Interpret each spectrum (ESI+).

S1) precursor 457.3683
95.0872:15 109.1017:11[C8H13+] 119.0854:16[C9H11+] 133.1012:17[C10H13+] 135.1163:13[C10H15+] 147.1179:9[C11H15+] 153.0890:9 189.1647:31[C14H21+] 191.1790:72[C14H23+] 192.1832:11 203.1799:100[C15H23+] 204.1826:22 231.2110:11[C17H27+] 249.1861:24[C16H25O2+]
Call: [M+H]+ of C30H48O3; a weak lead is Oleanolic acid, CC1(C)CCC2(C(=O)O)CCC3(C)C(=CCC4C5(C)CCC(O)C(C)(C)C5CCC43C)C2C1 or something close to it. Confidence 0.69. tR 7.9 min.
Possible structures for C30H48O3 [M+H]+ (probability): Oleanolic acid, CC1(C)CCC2(C(=O)O)CCC3(C)C(=CCC4C5(C)CCC(O)C(C)(C)C5CCC43C)C2C1 0.21 | Ursolic acid, CC1CCC2(C(=O)O)CCC3(C)C(=CCC4C5(C)CCC(O)C(C)(C)C5CCC43C)C2C1C 0.12 | Katonic acid, CC1(C(=O)O)CCC2(C)CCC3(C)C(=CCC4C5(C)CCC(O)C(C)(C)C5CCC43C)C2C1 0.07 | Ursolic acid (Malol), CC1CC(C(=O)O)C2CCC3(C)C(=CCC4C5(C)CCC(O)C(C)(C)C5CCC43C)C2C1C 0.05 | Oleanolic Acid (Caryophyllin), CC1(C)CC(C(=O)O)C2CCC3(C)C(=CCC4C5(C)CCC(O)C(C)(C)C5CCC43C)C2C1 0.05 | none of these 0.50

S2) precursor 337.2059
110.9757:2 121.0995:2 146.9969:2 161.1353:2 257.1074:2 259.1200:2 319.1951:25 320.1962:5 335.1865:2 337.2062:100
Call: Neutral losses: H2O to 319.1951. Tentative formulas, best first: C16H33O5S+ 0.09. tR 7.0 min.

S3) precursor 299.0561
119.0483:3 123.0085:9 147.0459:4 181.0118:3 197.0644:3 213.0559:3[C13H9O3+] 215.0679:3 225.0559:4[C14H9O3+] 241.0529:11 248.9459:3 269.0453:18[C15H9O5+] 270.0462:4 271.0612:7[C15H11O5+] 299.0552:100[C16H11O6+ precursor]
Call: C16H11O6+; most likely C16H10O6 as [M+H]+. No structure assigned. A better scan would help confirm this. Confidence 0.73. tR 5.3 min.
Possible structures for C16H10O6 [M+H]+ (probability): Irilone, O=c1c(-c2ccc(O)cc2)coc2cc3c(c(O)c12)OCO3 0.26 | Kanzakiflavone 2, O=c1cc(-c2ccc(O)cc2)oc2cc3c(c(O)c12)OCO3 0.04 | Glyzaglabrin, O=c1c(-c2ccc3c(c2O)OCO3)coc2cc(O)ccc12 0.04 | 5-hydroxypseudobaptigenin, O=c1c(-c2ccc3c(c2)OCO3)coc2cc(O)cc(O)c12 0.04 | O=c1c(-c2cc3c(cc2O)OCO3)coc2cc(O)ccc12 0.03 | none of these 0.59

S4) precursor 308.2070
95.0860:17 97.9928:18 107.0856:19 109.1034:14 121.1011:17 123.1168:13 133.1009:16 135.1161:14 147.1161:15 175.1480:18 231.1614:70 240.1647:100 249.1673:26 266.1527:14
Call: Fragments with one fitting formula: 107.0856 C8H11+, 95.0860 C7H11+. tR 7.5 min.

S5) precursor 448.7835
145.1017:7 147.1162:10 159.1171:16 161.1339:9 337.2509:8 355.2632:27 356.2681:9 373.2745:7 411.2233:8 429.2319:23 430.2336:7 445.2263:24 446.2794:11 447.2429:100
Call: Fragments with one fitting formula: 159.1171 C12H15+, 147.1162 C11H15+, 145.1017 C11H13+. tR 5.2 min.

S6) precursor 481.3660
95.0854:18[C7H11+] 109.1020:18[C8H13+] 135.1171:24[C10H15+] 149.1341:33 161.1330:18[C12H17+] 163.1477:28[C12H19+] 175.1477:29[C13H19+] 203.1783:25 215.1811:20 221.1917:18[C15H25O+] 233.1910:17[C16H25O+] 423.3593:36[C28H48NaO+] 441.3749:34[C30H49O2+] 481.3655:100[C30H50NaO3+ precursor]
Call: C30H50NaO3+; most likely C30H50O3 as [M+Na]+. No structure assigned. Confidence 0.85. tR 7.5 min.

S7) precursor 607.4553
165.0923:9[C10H13O2+] 293.2108:2 309.2061:1 337.2360:28[C18H34NaO4+] 338.2390:7 339.2408:1 355.2241:3 356.2321:1 605.4233:6 607.4540:100[C34H64NaO7+ precursor]
Call: Ion formula probably C34H64NaO7+. tR 7.6 min.

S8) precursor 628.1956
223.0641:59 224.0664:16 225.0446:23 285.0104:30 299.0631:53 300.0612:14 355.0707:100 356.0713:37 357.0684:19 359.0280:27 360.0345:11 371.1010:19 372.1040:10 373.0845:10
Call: Reads as siloxane background ion. Confidence 0.95. tR 9.2 min.

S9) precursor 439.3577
109.1006:25[C8H13+] 116.0707:33 121.1004:23[C9H13+] 133.1008:18[C10H13+] 135.1161:21[C10H15+] 149.1323:30[C11H17+] 158.0935:42 175.1185:35 189.1651:47[C14H21+] 201.1649:32[C15H21+] 203.1799:45[C15H23+] 205.1938:21 378.3014:18 437.3484:100
Call: Ion formula C30H47O2+; adduct and structure open. Confidence 0.98. tR 6.4 min.

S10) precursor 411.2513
119.0855:2[C9H11+] 145.1012:3[C11H13+] 147.1176:3[C11H15+] 149.1339:2 159.1172:2[C12H15+] 161.1345:2 199.1501:3 215.1817:3 309.2574:7 310.2591:3 355.2638:5 356.2644:3 409.2491:3 411.2517:100[C24H36NaO4+ precursor]
Call: Ion formula probably C24H36NaO4+. Confidence 0.87. tR 6.0 min.
Possible structures for C24H36O4 [M+Na]+ (probability): 3,12-Diketocholanic acid, CC(CCC(=O)O)C1CCC2C3CCC4CC(=O)CCC4(C)C3CC(=O)C12C 0.38 | 3,7-Diketocholanic acid, CC(CCC(=O)O)C1CCC2C3C(=O)CC4CC(=O)CCC4(C)C3CCC12C 0.09 | none of these 0.53

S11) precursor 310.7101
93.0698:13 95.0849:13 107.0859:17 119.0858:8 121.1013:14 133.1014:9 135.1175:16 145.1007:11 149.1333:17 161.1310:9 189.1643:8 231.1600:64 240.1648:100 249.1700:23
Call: Fragments with one fitting formula: 107.0859 C8H11+, 95.0849 C7H11+, 93.0698 C7H9+. tR 7.5 min.

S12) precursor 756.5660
117.0904:7[C6H13O2+] 389.2481:4[C27H33O2+] 756.5590:100[C40H79NNaO10+ precursor]
Call: Probably HexCer 34:0;O4, C40H79NO10, as [M+Na]+. Another ion of the same compound would help confirm this. Confidence 0.86. tR 9.6 min.

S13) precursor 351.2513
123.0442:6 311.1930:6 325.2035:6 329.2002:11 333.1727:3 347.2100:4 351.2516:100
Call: Ion formula C19H36NaO4+; adduct and structure open. Another ion of the same compound would help confirm this. tR 6.7 min.

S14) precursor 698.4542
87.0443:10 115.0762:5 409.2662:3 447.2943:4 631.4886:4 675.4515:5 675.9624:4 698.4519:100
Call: Reads as siloxane background ion. A better scan would help confirm this. Confidence 0.93. tR 9.7 min.

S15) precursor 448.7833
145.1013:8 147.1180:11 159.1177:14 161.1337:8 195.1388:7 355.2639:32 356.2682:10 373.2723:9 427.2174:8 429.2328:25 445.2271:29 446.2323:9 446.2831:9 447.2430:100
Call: Fragments with one fitting formula: 159.1177 C12H15+, 147.1180 C11H15+, 145.1013 C11H13+. tR 5.2 min.

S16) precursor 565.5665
158.9643:6 281.2972:25[C18H37N2+] 282.2801:92[C18H36NO+] 283.2838:23 299.3085:26 309.3279:26[C20H41N2+] 310.3126:100[C20H40NO+] 311.3130:20 327.3368:38[C20H43N2O+] 328.3445:5 429.3297:29 430.3287:5 563.3736:8 565.5665:9[C36H73N2O2+ precursor]
Call: [M+H]+ of C36H72N2O2; probably N-[2-(hexadecanoylamino)ethyl]octadecanamide, CCCCCCCCCCCCCCCCCC(=O)NCCNC(=O)CCCCCCCCCCCCCCC or a near isomer. Class: Fatty Acyls. Confidence 0.72. tR 10.2 min.
Possible structures for C36H72N2O2 [M+H]+ (probability): N-[2-(hexadecanoylamino)ethyl]octadecanamide, CCCCCCCCCCCCCCCCCC(=O)NCCNC(=O)CCCCCCCCCCCCCCC 0.72 | none of these 0.28

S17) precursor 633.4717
319.2236:14[C18H32NaO3+] 337.2374:100 338.2406:24 631.3992:6 631.4506:9 633.4680:41[C36H66NaO7+ precursor]
Call: C36H66NaO7+; most likely C36H66O7 as [M+Na]+. No structure assigned. Confidence 0.71. tR 7.9 min.

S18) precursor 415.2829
121.1015:5[C9H13+] 133.1010:8[C10H13+] 135.1176:9[C10H15+] 147.1148:7 161.1319:6[C12H17+] 175.1480:5[C13H19+] 195.1393:5[C12H19O2+] 221.1531:5[C14H21O2+] 355.2642:8[C24H35O2+] 357.2788:36 358.2833:21 395.2270:6 413.2671:68 415.2830:100[C24H40NaO4+ precursor]
Call: Ion formula C24H40NaO4+; adduct and structure open. Confidence 1.00. tR 6.3 min.

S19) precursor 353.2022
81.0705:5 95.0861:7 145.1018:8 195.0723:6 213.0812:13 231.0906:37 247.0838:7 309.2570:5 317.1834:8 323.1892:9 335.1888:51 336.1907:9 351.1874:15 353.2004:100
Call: Fragments with one fitting formula: 145.1018 C11H13+, 95.0861 C7H11+, 81.0705 C6H9+. Tentative formulas, best first: C17H29N4O2S+ 0.20. tR 5.9 min.

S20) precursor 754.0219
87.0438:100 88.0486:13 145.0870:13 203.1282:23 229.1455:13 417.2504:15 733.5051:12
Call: Fragments with one fitting formula: 145.0870 C7H13O3+, 87.0438 C4H7O2+. tR 10.0 min.

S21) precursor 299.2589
81.0705:83[C6H9+] 83.0857:59[C6H11+] 93.0705:35[C7H9+] 95.0859:100[C7H11+] 97.1009:39[C7H13+] 107.0856:46[C8H11+] 109.1013:62[C8H13+] 121.1009:44[C9H13+] 133.1017:43[C10H13+] 135.1174:47[C10H15+] 147.1169:58[C11H15+] 149.1326:33[C11H17+] 161.1339:32 163.1489:32[C12H19+]
Call: C18H35O3+; most likely C18H34O3 as [M+H]+. No structure assigned. Confidence 0.78. tR 6.9 min.
Possible structures for C18H34O3 [M+H]+ (probability): FA 18:1+1O, CCCCCCCCC1OC1CCCCCCCC(=O)O 0.30 | 10-Oxooctadecanoic acid, CCCCCCCCC(=O)CCCCCCCCC(=O)O 0.05 | 12-Oxooctadecanoic acid, CCCCCCC(=O)CCCCCCCCCCC(=O)O 0.04 | none of these 0.61

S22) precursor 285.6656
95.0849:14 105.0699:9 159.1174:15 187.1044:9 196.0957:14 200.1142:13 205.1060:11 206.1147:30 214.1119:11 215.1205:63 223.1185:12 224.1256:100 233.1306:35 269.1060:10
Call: No confident match or formula. tR 5.3 min.

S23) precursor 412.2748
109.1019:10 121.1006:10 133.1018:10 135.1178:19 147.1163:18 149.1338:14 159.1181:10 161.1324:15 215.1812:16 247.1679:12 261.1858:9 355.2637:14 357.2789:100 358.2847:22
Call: Fragments with one fitting formula: 161.1324 C12H17+, 147.1163 C11H15+, 135.1178 C10H15+, 133.1018 C10H13+, 121.1006 C9H13+, 109.1019 C8H13+. tR 6.3 min.

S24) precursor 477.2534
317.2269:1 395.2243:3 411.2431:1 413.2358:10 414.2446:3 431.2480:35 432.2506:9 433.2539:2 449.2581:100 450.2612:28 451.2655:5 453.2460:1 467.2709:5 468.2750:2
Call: Neutral losses: CO to 449.2581, CH2O2 to 431.2480. tR 5.6 min.

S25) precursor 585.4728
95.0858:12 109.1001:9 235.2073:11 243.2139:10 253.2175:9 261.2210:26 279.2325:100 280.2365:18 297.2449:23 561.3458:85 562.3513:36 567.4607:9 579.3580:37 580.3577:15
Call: Ion formula probably C34H65O7+. A better scan would help confirm this. Some main peaks are unassigned, so the spectrum may be mixed. tR 7.6 min.

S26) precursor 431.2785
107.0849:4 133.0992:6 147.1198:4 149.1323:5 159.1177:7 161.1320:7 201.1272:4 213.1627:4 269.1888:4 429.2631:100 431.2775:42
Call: Ion formula probably C24H40NaO5+. tR 5.3 min.

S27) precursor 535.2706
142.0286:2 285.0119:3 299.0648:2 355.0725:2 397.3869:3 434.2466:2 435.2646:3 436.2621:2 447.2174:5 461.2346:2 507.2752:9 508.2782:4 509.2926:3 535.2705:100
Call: Reads as siloxane background ion. A better scan would help confirm this. Confidence 0.93. tR 8.6 min.

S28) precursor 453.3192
95.0860:5[C7H11+] 107.0868:3 115.0362:14[C3H8NaO3+] 121.0998:5 133.1016:3[C10H13+] 137.0598:3[C8H9O2+] 163.0802:3 187.1487:4[C14H19+] 203.1803:4[C15H23+] 337.2036:3 361.2776:5 453.3201:100[C24H46NaO6+ precursor]
Call: Ion formula probably C24H46NaO6+. Confidence 0.72. tR 7.1 min.

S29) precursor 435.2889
95.0859:10[C7H11+] 109.1014:7[C8H13+] 112.9998:85[CH6O4P+] 123.1174:8[C9H15+] 133.1002:11 135.1161:8[C10H15+] 149.1308:8 153.0896:6 163.1505:7 169.0267:100[C4H10O5P+] 189.1633:12[C14H21+] 191.1800:16[C14H23+] 203.1798:28[C15H23+] 367.2008:13
Call: C22H44O6P+; most likely C22H43O6P as [M+H]+. No structure assigned. A better scan would help confirm this. Confidence 0.82. tR 8.1 min.
Possible structures for C22H43O6P [M+H]+ (probability): CCCCCCCCC=CCCCCCCC=COCC(O)COP(=O)(O)OC (in silico) 0.12 | none of these 0.88

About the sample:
Organism: Mus musculus
Acquired on: maXis
Study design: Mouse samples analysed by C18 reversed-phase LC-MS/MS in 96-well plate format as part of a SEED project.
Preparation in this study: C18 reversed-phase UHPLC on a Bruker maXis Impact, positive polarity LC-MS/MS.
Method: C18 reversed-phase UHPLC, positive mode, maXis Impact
Study: SEED - select analysis files
